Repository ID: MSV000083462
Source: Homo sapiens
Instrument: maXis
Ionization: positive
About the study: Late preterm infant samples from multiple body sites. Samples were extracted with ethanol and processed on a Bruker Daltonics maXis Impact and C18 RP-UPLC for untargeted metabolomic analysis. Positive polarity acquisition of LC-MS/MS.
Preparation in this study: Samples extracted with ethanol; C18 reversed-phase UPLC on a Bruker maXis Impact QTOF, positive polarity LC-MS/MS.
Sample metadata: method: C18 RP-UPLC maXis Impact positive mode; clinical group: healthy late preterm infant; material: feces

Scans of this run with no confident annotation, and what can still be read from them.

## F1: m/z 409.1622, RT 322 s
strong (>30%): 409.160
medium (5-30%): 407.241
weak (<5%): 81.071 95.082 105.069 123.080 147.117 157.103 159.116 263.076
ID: Ion formula probably C22H26NaO6+. This scan alone may not settle the call.

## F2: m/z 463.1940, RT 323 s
strong (>30%): 463.194 [C22H32NaO9+ (precursor)]
medium (5-30%): 126.022 135.116 [C10H15+] 227.127 [C12H19O4+] 243.083 [C9H16NaO6+] 347.110 [C16H20NaO7+] 461.251
weak (<5%): 125.096 [C8H13O+] 217.144 [C11H21O4+] 255.161
ID: Ion formula probably C22H32NaO9+. This scan alone may not settle the call.

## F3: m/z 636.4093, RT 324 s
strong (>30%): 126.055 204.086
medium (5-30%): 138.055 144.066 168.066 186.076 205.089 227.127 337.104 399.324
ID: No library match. No confident formula. By mass alone: 144.066 C6H10NO3+, 138.055 C7H8NO2+, 126.055 C6H8NO2+.

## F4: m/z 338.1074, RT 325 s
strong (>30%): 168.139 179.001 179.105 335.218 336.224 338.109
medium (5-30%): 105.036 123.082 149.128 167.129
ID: Ion formula probably C18H18NaO5+. What was isolated is the M+1 isotope of that ion.

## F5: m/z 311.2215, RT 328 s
strong (>30%): 105.034 [C7H5O+] 149.059 [C9H9O2+]
medium (5-30%): 91.056 95.086 [C7H11+] 107.087 109.104 119.050 [C8H7O+] 121.101 [C9H13+] 131.085 [C10H11+] 149.097 [C10H13O+]
ID: Likely formula C18H30O4 ([M+H]+, ion C18H31O4+).
Chance of each structure for C18H30O4 [M+H]+: Sterebin A, CC(=O)C=CC1C(C)(O)C(O)C(O)C2C(C)(C)CCCC21C, p=26%; other, p=74%

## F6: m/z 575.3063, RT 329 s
strong (>30%): 125.097 [C8H13O+] 189.112 [C9H17O4+] 227.127 [C12H19O4+] 261.109 337.104 387.201 [C19H31O8+]
medium (5-30%): 171.102 [C9H15O3+] 213.112 [C11H17O4+] 245.139 [C12H21O5+] 369.191 [C19H29O7+]
ID: Ion formula probably C28H47O12+. This scan alone may not settle the call.

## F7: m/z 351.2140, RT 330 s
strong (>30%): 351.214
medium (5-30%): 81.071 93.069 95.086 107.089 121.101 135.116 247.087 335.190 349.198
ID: Composition C20H31O5+; not identified further. This scan alone may not settle the call.

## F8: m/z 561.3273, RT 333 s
strong (>30%): 125.096 [C8H13O+] 157.086 [C8H13O3+] 171.101 [C9H15O3+] 175.096 [C8H15O4+] 189.111 [C9H17O4+] 213.112 [C11H17O4+] 227.127 [C12H19O4+] 245.139 [C12H21O5+] 355.212 [C19H31O6+] 373.222 [C19H33O7+]
ID: Ion formula probably C28H49O11+.
